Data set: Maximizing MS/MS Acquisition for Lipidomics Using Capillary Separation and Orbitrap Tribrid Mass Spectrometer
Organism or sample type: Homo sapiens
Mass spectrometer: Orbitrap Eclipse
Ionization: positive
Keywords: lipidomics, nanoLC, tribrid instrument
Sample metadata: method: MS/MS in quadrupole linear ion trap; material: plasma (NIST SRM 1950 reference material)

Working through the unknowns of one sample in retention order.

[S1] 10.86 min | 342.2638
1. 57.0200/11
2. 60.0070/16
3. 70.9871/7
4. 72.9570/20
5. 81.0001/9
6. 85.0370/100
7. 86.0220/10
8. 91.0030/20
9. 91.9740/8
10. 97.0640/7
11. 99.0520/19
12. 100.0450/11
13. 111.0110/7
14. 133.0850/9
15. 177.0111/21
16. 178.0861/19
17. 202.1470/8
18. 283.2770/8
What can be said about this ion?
Ion formula C19H36NO4+; adduct and structure open. This scan alone may not settle the call.

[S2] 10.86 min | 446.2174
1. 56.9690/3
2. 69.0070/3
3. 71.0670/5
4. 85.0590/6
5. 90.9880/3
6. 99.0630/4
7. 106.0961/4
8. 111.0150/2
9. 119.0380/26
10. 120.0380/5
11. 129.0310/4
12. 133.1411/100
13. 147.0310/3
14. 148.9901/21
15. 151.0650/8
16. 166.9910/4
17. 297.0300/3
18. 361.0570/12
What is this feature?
Ion formula probably C24H32NO7+. This scan alone may not settle the call. Some main peaks are unassigned, so the spectrum may be mixed.

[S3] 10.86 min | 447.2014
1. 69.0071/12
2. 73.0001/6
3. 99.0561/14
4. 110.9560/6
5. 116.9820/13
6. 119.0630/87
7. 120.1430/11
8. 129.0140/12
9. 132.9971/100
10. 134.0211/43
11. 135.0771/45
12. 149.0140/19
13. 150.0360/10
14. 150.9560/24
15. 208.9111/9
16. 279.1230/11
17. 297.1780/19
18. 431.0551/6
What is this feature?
Ion formula probably C24H31O8+. This scan alone may not settle the call. Some main peaks are unassigned, so the spectrum may be mixed.

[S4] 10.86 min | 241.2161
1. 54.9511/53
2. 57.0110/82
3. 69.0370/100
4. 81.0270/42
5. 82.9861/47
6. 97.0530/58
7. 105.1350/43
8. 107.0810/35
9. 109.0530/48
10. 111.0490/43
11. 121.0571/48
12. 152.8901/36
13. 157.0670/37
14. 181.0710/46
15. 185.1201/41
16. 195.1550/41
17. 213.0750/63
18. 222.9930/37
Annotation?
Ion formula probably C15H29O2+. Some main peaks are unassigned, so the spectrum may be mixed.

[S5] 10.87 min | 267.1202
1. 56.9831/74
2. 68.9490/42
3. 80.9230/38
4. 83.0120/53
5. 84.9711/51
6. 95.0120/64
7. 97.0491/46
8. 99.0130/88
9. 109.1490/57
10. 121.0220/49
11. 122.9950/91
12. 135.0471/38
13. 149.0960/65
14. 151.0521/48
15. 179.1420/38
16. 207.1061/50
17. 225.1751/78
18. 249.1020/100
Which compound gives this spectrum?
Ion formula probably C12H20NaO5+. The call may need more than this one scan. Some main peaks are unassigned, so the spectrum may be mixed.

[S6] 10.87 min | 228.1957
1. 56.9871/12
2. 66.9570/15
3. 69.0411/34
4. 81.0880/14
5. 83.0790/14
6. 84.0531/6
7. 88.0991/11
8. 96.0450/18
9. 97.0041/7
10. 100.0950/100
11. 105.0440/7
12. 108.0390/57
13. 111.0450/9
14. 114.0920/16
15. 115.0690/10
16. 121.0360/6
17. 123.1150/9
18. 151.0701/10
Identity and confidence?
Ion formula probably C13H26NO2+. Some main peaks are unassigned, so the spectrum may be mixed.

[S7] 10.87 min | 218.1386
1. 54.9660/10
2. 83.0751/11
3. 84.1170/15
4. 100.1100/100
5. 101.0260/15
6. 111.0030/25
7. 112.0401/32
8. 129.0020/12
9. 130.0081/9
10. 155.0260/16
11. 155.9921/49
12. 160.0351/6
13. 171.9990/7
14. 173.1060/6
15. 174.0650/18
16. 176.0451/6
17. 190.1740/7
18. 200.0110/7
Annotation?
Ion formula probably C10H20NO4+. Some main peaks are unassigned, so the spectrum may be mixed.

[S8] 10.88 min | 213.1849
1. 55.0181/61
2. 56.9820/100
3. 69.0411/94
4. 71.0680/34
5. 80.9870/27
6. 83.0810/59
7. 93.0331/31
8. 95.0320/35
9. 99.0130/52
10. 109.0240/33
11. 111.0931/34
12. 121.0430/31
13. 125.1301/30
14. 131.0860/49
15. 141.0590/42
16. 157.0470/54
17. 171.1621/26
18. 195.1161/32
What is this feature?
Ion formula probably C13H25O2+. Some main peaks are unassigned, so the spectrum may be mixed.

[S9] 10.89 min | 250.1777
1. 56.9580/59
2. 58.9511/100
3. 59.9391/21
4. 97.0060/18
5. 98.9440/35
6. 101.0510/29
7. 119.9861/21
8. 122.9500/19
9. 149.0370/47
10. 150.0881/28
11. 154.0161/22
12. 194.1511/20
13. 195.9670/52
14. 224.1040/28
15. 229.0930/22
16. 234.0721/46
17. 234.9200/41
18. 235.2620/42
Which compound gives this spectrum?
Ion formula probably C13H25NNaO2+. This ion alone may not settle the call. Some main peaks are unassigned, so the spectrum may be mixed.

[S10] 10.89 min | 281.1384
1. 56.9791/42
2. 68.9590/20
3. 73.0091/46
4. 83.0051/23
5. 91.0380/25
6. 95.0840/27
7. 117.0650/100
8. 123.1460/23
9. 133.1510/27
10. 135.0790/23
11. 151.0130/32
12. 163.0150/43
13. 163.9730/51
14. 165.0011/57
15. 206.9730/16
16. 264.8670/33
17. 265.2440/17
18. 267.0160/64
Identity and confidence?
Ion formula probably C15H21O5+.

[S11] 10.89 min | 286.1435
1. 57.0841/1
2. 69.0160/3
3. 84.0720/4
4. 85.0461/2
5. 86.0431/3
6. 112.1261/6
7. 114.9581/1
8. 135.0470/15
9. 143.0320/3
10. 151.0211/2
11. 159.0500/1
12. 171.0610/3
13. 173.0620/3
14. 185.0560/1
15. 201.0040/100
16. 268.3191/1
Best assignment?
Ion formula C17H20NO3+; adduct and structure open. This scan alone may not settle the call. Some main peaks are unassigned, so the spectrum may be mixed.

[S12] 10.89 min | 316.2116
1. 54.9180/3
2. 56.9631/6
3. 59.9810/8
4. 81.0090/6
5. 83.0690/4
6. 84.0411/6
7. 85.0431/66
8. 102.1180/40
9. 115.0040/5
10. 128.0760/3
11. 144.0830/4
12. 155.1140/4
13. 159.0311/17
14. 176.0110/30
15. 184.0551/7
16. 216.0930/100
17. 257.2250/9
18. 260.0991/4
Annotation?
Ion formula C16H30NO5+; adduct and structure open. This scan alone may not settle the call. Some main peaks are unassigned, so the spectrum may be mixed.

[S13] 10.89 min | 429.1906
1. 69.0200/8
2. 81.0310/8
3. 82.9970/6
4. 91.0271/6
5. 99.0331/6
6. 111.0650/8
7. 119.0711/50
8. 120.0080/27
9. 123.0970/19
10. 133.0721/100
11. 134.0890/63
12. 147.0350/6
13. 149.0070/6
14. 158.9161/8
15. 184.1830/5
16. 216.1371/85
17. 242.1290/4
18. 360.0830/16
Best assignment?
Ion formula probably C24H29O7+. This ion alone may not settle the call.

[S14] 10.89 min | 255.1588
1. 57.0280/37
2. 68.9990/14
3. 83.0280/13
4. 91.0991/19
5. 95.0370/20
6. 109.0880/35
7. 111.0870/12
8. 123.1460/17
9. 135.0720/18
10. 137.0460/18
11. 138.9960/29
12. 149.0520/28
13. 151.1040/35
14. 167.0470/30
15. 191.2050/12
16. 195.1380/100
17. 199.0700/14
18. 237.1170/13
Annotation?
Ion formula probably C14H23O4+. Some main peaks are unassigned, so the spectrum may be mixed.

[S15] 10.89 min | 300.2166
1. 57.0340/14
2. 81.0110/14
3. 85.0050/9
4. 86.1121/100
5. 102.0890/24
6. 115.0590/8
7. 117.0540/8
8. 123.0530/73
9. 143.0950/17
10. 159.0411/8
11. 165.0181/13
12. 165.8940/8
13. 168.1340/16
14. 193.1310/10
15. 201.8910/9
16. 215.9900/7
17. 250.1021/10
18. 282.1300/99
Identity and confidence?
Ion formula probably C16H30NO4+. This scan alone may not settle the call.

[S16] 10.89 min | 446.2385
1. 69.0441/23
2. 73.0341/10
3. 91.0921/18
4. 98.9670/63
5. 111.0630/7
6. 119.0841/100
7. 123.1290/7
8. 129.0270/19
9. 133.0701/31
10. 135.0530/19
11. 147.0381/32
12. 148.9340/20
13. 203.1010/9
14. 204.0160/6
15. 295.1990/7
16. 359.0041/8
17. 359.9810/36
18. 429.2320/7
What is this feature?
Ion formula probably C21H36NO9+. This scan alone may not settle the call.

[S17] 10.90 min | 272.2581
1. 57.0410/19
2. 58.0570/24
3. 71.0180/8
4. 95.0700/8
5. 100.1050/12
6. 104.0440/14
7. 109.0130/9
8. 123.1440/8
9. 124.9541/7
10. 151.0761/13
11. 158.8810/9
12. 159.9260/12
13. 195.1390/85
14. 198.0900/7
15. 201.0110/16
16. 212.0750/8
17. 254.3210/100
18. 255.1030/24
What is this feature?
Ion formula probably C16H34NO2+. Some main peaks are unassigned, so the spectrum may be mixed.

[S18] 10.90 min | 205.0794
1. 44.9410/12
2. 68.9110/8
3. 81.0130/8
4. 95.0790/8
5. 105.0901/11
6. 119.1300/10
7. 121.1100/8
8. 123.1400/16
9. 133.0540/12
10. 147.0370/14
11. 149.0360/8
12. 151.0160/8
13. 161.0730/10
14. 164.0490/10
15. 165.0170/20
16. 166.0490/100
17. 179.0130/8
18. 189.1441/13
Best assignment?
Ion formula probably C11H13N2S+. This scan alone may not settle the call. Some main peaks are unassigned, so the spectrum may be mixed.

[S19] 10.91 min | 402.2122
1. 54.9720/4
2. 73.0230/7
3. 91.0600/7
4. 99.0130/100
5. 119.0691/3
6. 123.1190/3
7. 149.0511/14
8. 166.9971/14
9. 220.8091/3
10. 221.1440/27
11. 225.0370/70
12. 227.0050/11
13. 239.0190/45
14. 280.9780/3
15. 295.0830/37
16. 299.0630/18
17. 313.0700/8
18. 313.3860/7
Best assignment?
Likely siloxane background ion. This scan alone may not settle the call. Estimated probability 0.93.

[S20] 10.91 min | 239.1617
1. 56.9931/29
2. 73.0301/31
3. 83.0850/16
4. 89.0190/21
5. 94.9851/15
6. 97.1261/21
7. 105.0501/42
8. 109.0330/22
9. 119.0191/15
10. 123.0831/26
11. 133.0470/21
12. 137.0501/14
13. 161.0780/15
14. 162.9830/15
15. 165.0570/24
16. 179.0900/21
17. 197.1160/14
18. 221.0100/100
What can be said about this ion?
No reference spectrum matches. No confident formula.

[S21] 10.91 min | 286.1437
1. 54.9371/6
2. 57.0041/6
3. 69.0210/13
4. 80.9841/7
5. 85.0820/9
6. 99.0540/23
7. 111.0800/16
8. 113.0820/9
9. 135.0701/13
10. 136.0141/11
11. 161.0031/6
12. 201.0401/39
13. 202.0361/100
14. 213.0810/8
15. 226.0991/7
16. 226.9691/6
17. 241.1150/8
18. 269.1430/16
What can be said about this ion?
Ion formula probably C17H20NO3+. Some main peaks are unassigned, so the spectrum may be mixed.

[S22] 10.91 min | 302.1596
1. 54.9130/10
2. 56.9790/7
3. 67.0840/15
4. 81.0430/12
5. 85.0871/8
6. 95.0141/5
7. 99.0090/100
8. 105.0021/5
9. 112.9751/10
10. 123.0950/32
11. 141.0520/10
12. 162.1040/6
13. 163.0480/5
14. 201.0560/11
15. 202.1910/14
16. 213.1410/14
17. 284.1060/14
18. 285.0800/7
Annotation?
Ion formula C14H24NO6+; adduct and structure open. This scan alone may not settle the call.

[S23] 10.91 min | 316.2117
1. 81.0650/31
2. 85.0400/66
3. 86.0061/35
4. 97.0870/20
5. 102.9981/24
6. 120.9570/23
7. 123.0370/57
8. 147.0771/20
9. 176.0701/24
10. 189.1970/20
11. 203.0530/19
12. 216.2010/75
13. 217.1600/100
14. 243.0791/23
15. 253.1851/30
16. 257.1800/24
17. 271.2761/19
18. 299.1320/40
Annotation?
Ion formula C16H30NO5+; adduct and structure open. This scan alone may not settle the call. Some main peaks are unassigned, so the spectrum may be mixed.

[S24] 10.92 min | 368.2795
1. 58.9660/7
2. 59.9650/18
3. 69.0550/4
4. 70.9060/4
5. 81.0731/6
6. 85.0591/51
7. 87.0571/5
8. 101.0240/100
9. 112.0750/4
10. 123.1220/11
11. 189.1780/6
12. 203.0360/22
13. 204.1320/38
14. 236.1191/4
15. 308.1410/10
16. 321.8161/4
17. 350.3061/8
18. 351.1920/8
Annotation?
Ion formula probably C21H38NO4+.

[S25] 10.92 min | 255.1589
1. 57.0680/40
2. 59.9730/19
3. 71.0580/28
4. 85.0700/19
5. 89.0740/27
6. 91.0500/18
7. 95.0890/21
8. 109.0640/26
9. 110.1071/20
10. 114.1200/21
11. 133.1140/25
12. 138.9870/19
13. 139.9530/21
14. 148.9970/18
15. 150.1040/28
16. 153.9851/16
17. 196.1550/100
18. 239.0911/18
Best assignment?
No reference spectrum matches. No confident formula.
